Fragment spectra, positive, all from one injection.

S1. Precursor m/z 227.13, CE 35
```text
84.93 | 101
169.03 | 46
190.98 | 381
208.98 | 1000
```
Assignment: Best ion formula, uncertain: C12H19O4+. The call may need more than this one scan. It comes off at 11.3 min.

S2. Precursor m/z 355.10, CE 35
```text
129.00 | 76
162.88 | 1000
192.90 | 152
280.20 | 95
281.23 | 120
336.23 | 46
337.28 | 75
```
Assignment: Best ion formula, uncertain: C16H19O9+. The call may need more than this one scan. It comes off at 11.3 min.

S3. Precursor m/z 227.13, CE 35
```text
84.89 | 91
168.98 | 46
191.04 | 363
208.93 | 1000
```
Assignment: Best ion formula, uncertain: C12H19O4+. The call may need more than this one scan. It comes off at 11.3 min.

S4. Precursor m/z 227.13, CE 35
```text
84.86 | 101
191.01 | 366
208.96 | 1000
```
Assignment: Best ion formula, uncertain: C12H19O4+. The call may need more than this one scan. It comes off at 11.4 min.

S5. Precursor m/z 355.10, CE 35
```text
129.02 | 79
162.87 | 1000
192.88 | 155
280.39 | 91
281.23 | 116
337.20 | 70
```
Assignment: Best ion formula, uncertain: C16H19O9+. The call may need more than this one scan. It comes off at 11.4 min.

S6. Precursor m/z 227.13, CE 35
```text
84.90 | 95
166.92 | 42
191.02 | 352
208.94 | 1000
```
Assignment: Best ion formula, uncertain: C12H19O4+. The call may need more than this one scan. It comes off at 11.4 min.

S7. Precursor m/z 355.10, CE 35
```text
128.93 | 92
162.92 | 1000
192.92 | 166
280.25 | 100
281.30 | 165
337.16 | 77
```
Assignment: Best ion formula, uncertain: C16H19O9+. The call may need more than this one scan. It comes off at 11.4 min.

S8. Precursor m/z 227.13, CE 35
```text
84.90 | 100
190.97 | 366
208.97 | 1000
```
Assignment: Best ion formula, uncertain: C12H19O4+. The call may need more than this one scan. It comes off at 11.4 min.

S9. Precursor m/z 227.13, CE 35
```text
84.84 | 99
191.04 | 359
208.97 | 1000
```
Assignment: Best ion formula, uncertain: C12H19O4+. The call may need more than this one scan. It comes off at 11.5 min.

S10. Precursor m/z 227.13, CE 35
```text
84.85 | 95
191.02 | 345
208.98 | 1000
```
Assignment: Best ion formula, uncertain: C12H19O4+. The call may need more than this one scan. It comes off at 11.5 min.

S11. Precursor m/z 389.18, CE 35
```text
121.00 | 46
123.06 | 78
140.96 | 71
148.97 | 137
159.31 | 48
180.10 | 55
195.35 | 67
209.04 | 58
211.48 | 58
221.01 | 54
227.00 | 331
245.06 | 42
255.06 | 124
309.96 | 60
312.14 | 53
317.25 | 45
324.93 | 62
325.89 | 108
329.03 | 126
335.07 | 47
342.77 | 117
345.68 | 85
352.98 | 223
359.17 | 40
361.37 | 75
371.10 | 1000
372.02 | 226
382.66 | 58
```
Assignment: Best ion formula, uncertain: C18H29O9+. The call may need more than this one scan. It comes off at 11.5 min.

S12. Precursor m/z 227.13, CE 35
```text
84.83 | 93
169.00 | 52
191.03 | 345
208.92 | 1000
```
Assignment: Best ion formula, uncertain: C12H19O4+. The call may need more than this one scan. It comes off at 11.5 min.

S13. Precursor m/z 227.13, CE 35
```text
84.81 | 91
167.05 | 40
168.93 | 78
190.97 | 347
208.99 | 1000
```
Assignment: Best ion formula, uncertain: C12H19O4+. The call may need more than this one scan. It comes off at 11.6 min.

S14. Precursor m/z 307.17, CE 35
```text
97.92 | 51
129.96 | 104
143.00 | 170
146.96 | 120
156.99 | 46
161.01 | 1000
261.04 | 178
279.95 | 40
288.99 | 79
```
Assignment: Best ion formula, uncertain: C16H23N2O4+. The call may need more than this one scan. Confidence 0.77. It comes off at 11.6 min.

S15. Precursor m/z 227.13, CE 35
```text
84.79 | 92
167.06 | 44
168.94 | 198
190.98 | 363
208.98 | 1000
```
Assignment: Best ion formula, uncertain: C12H19O4+. The call may need more than this one scan. It comes off at 11.6 min.

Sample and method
Study organism: Solanum lycopersicum
Instrument: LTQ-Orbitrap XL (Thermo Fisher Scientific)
Sample metadata: dev stage: stage 3 fruit; organism: Solanum lycopersicum; tissue: fruit; isolate: KTP001
Study: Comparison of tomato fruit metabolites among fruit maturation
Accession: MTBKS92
